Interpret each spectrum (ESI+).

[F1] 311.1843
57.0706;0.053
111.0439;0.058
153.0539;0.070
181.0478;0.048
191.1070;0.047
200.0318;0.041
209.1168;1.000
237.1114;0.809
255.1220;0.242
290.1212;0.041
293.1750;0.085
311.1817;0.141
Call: Likely formula C17H26O5 ([M+H]+, ion C17H27O5+). RT 1009 s.
Fragment ions: 57.0706 C4H9+; 111.0439 C6H7O2+; 153.0539 C8H9O3+ (C9H18O2 lost); 191.1070 C12H15O2+ (C5H12O3 lost); 209.1168 C12H17O3+ (C5H10O2 lost); 237.1114 C13H17O4+ (C4H10O lost); 255.1220 C13H19O5+ (C4H8 lost); 293.1750 C17H25O4+ (H2O lost)

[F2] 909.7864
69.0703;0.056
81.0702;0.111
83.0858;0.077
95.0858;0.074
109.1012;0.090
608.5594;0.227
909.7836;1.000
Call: Low-mass fragments fit 109.1012 C8H13+, 95.0858 C7H11+, 83.0858 C6H11+, 81.0702 C6H9+, 69.0703 C5H9+. No confident formula. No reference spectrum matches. RT 1016 s.

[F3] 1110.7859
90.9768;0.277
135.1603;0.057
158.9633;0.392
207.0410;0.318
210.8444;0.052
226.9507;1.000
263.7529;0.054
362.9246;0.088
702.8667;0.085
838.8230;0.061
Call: Likely salt cluster ion: C16H12O28F6Na15+. This scan alone may not settle the call. RT 1215 s.

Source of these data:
Organism or sample type: Homo sapiens
Mass spectrometer: Q-Exactive HF
Time: after training
Treatment: after mindfulness training
Project: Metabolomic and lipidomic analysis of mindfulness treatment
